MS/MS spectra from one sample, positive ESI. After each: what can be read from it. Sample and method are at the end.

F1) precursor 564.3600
80.949:14 82.946:4 87.045:12[C4H7O2+] 89.060:100[C4H9O2+ (piece *CCOCCO)] 96.922:64 98.919:20 112.896:4 133.086:48[C6H13O3+ (piece *CCOCCOCCO)] 177.112:16[C8H17O4+ (piece *CCOCCOCCOCCO)] 214.837:3 272.795:3 547.333:37[C24H51O13+ loss of NH3] 548.336:6 564.360:16[C24H54NO13+ (precursor)]
ID: [M+NH4]+ of C24H50O13, probably dodecaethylene glycol, OCCOCCOCCOCCOCCOCCOCCOCCOCCOCCOCCOCCO. This scan alone may not settle the call. RT 41 s.
Chance of each structure for C24H50O13 [M+NH4]+: dodecaethylene glycol, OCCOCCOCCOCCOCCOCCOCCOCCOCCOCCOCCOCCO: 0.75 | other: 0.25

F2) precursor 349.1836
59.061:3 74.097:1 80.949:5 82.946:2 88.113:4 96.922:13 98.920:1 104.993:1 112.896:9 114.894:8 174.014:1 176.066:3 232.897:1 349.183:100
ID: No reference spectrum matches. No formula scored well. Fragments with one fitting formula: 88.113 C5H14N+, 74.097 C4H12N+, 59.061 C2H7N2+. RT 41 s.

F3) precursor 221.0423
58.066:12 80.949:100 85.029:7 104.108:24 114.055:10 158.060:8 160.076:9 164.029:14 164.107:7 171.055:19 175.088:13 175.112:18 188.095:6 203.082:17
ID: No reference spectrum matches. No formula scored well. Fragments with one fitting formula: 114.055 C5H8NO2+, 85.029 C4H5O2+, 58.066 C3H8N+. RT 43 s.

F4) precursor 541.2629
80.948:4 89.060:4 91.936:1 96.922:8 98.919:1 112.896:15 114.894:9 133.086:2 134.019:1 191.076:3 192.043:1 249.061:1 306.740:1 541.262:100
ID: Ion formula probably C22H46KO12+. Another ion of the same compound would help confirm this. RT 43 s.

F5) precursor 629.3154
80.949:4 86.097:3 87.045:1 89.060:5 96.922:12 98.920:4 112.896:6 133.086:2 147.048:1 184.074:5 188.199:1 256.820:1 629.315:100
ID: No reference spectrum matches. No formula scored well. Fragments with one fitting formula: 89.060 C4H9O2+, 87.045 C4H7O2+, 86.097 C5H12N+. RT 43 s.

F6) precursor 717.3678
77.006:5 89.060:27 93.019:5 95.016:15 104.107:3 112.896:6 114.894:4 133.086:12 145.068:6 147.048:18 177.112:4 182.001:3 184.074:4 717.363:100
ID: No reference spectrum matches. No formula scored well. Fragments with one fitting formula: 104.107 C5H14NO+, 89.060 C4H9O2+. RT 44 s.

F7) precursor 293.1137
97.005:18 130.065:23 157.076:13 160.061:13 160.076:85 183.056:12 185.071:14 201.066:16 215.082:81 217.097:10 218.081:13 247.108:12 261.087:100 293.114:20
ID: Likely calcium adduct ion: CaC11H22N2O3Na+. RT 45 s.

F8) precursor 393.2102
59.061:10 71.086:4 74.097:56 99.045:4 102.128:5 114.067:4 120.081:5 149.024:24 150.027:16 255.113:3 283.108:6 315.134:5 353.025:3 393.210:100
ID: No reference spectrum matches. No formula scored well. Fragments with one fitting formula: 120.081 C8H10N+, 102.128 C6H16N+, 74.097 C4H12N+, 71.086 C5H11+, 59.061 C2H7N2+. RT 45 s.

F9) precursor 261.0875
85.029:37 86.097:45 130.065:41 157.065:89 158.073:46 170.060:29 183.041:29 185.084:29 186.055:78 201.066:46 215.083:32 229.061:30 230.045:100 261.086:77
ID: Likely calcium adduct ion: CaC7H17N4O4+. RT 46 s.

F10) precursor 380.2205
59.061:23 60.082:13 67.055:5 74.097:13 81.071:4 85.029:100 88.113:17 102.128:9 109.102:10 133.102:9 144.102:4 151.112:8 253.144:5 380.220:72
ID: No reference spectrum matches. Tentative formulas, best first: C16H34N3O5S+ (score 0.14, explains 97%). Fragments with one fitting formula: 133.102 C10H13+, 109.102 C8H13+, 102.128 C6H16N+, 88.113 C5H14N+, 85.029 C4H5O2+, 74.097 C4H12N+, 67.055 C5H7+, 60.082 C3H10N+, 59.061 C2H7N2+. RT 47 s.

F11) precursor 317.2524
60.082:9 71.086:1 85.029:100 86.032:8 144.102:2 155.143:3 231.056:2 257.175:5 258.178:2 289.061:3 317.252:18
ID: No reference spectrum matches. No formula scored well. Fragments with one fitting formula: 85.029 C4H5O2+, 60.082 C3H10N+. RT 48 s.

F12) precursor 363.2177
59.061:47 71.086:17[C5H11+] 74.097:82 79.055:17[C6H7+] 81.071:20[C6H9+] 85.029:20[C4H5O2+] 93.070:17[C7H9+] 102.128:18 105.070:18[C8H9+] 107.050:19[C7H7O+] 121.065:32[C8H9O+] 205.122:23[C13H17O2+] 345.207:17[C21H29O4+ loss of H2O] 363.217:100[C21H31O5+ (precursor)]
ID: Ion formula probably C21H31O5+. RT 48 s.

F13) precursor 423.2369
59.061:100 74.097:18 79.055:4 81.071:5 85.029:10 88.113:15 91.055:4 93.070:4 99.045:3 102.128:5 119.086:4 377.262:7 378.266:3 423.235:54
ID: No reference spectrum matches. No formula scored well. Fragments with one fitting formula: 102.128 C6H16N+, 88.113 C5H14N+, 85.029 C4H5O2+, 81.071 C6H9+, 74.097 C4H12N+, 59.061 C2H7N2+. RT 49 s.

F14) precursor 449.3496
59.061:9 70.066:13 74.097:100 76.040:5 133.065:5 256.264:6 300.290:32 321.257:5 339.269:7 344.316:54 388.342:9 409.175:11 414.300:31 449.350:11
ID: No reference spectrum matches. No formula scored well. Fragments with one fitting formula: 76.040 C2H6NO2+, 74.097 C4H12N+, 70.066 C4H8N+, 59.061 C2H7N2+. RT 52 s.

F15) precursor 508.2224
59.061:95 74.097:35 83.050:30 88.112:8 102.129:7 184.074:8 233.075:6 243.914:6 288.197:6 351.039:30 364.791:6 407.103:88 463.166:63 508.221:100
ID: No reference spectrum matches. No formula scored well. Neutral losses: C2H7N to 463.166. Fragments with one fitting formula: 102.129 C6H16N+, 88.112 C5H14N+, 83.050 C5H7O+, 74.097 C4H12N+, 59.061 C2H7N2+. RT 55 s.

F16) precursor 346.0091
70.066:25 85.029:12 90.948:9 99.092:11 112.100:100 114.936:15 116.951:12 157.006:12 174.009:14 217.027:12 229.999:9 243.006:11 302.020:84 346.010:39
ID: Likely iron adduct ion: FeC10H14N2O8+. This scan alone may not settle the call. RT 56 s.

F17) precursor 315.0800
85.029:5[C4H5O2+] 117.070:6[C9H9+] 129.070:4[C10H9+] 131.086:4[C10H11+] 143.086:5 149.060:12[C9H9O2+] 158.082:7[C7H12NO3+] 182.043:7[C6H9NNaO4+] 250.039:4 282.066:18 283.070:5 283.206:6 284.063:17[C9H13N2NaO7+•] 315.080:100[C10H16N2NaO8+ (precursor)]
ID: Ion formula C10H16N2NaO8+; adduct and structure open. Class: Carboxylic acids and derivatives. Another ion of the same compound would help confirm this. RT 58 s.

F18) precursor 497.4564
57.071:75[C4H9+] 59.061:98 71.086:87[C5H11+] 83.050:34[C5H7O+] 85.102:68[C6H13+] 88.113:38 97.006:22 101.060:44[C5H9O2+] 102.128:100 111.044:34[C6H7O2+] 129.055:43[C6H9O3+] 147.066:29[C6H11O4+] 189.031:33 245.093:27
ID: Ion formula probably C31H61O4+. Class: Fatty Acyls. RT 60 s.

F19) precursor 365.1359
57.071:3[C4H9+] 59.061:7 67.055:3[C5H7+] 69.071:3[C5H9+] 71.086:4[C5H11+] 74.097:2 79.055:2 81.070:4[C6H9+] 88.113:39 95.086:4[C7H11+] 113.000:30 147.081:2[C10H11O+] 169.026:57[C9H6NaO2+] 365.136:100[C20H22NaO5+ (precursor)]
ID: Ion formula probably C20H22NaO5+. The call may need more than this one scan. RT 63 s.

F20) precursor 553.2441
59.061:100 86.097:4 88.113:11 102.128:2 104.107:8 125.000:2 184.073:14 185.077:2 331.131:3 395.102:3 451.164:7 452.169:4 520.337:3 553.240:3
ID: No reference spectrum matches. No formula scored well. Fragments with one fitting formula: 104.107 C5H14NO+, 88.113 C5H14N+, 59.061 C2H7N2+. RT 63 s.

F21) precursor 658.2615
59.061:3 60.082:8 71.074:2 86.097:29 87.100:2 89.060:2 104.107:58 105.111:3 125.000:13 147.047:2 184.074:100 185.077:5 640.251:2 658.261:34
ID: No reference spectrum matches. No formula scored well. Fragments with one fitting formula: 104.107 C5H14NO+, 86.097 C5H12N+, 60.082 C3H10N+. RT 65 s.

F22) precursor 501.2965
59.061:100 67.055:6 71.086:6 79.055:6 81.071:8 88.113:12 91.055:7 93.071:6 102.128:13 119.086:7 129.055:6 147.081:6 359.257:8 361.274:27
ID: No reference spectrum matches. Tentative formulas, best first: C28H41N2O6+ (score 0.13, explains 100%). Fragments with one fitting formula: 119.086 C9H11+, 102.128 C6H16N+, 93.071 C7H9+, 91.055 C7H7+, 88.113 C5H14N+, 81.071 C6H9+, 79.055 C6H7+, 71.086 C5H11+, 67.055 C5H7+, 59.061 C2H7N2+. RT 66 s.

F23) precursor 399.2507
55.055:16[C4H7+] 57.071:49[C4H9+] 59.061:54 74.097:18 81.071:11[C6H9+] 83.086:21[C6H11+] 85.029:100[C4H5O2+] 98.985:17[H4O4P+] 101.097:29[C6H13O+] 133.065:13[C9H9O+] 143.011:12[C2H8O5P+] 199.073:77[C6H16O5P+] 299.162:67[C12H28O6P+] 399.252:34[C18H40O7P+ (precursor)]
ID: Tentatively Tri(butoxyethyl)phosphate, CCCCOCCOP(=O)(OCCOCCCC)OCCOCCCC (C18H39O7P, [M+H]+). Class: Organic phosphoric acids and derivatives. RT 69 s.
Chance of each structure for C18H39O7P [M+H]+: Tri(butoxyethyl)phosphate, CCCCOCCOP(=O)(OCCOCCCC)OCCOCCCC: 0.56 | other: 0.44

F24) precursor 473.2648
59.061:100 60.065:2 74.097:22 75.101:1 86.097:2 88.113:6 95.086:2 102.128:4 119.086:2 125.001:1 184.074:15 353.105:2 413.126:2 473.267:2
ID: Ion formula C22H43NaO7P+; adduct and structure open. Another ion of the same compound would help confirm this. Much of the strong signal is not assigned to this ion. RT 70 s.

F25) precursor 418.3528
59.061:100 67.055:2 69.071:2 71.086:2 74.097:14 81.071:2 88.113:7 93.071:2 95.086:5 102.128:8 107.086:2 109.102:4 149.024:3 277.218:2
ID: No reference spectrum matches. No formula scored well. Fragments with one fitting formula: 102.128 C6H16N+, 88.113 C5H14N+, 74.097 C4H12N+, 59.061 C2H7N2+. RT 70 s.

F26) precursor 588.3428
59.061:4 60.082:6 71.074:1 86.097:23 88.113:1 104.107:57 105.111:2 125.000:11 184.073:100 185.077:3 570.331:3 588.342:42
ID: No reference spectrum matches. No formula scored well. Fragments with one fitting formula: 104.107 C5H14NO+, 86.097 C5H12N+, 60.082 C3H10N+. RT 71 s.

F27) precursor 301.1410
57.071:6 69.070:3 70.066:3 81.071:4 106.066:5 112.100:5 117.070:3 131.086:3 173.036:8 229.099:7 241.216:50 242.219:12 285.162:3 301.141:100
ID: Ion formula probably C13H21N2O6+. The call may need more than this one scan. RT 71 s.

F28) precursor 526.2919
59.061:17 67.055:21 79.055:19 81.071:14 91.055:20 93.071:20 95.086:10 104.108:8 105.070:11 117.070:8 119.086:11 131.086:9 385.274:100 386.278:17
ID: Ion formula C27H45NO7P+; adduct and structure open. RT 74 s.

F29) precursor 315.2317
57.070:15[C4H9+] 91.055:11[C7H7+] 117.070:20[C9H9+] 119.086:43[C9H11+] 129.070:17[C10H9+] 131.086:16[C10H11+] 143.086:20[C11H11+] 157.101:13[C12H13+] 171.117:12[C13H15+] 203.047:100 241.195:15[C18H25+ loss of C3H6O2] 259.109:87 283.206:19[C20H27O+ loss of CH4O] 315.232:46[C21H31O2+ (precursor)]
ID: Ion formula C21H31O2+; adduct and structure open. RT 74 s.

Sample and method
Sample origin: Homo sapiens
Study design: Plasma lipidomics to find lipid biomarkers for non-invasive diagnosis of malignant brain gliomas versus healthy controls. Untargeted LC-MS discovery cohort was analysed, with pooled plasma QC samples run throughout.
Material: plasma
Extract: chloroform/methanol (2:1)
Study: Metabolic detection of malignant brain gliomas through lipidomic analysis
Tags: Malignant brain gliomas, Lipidomics
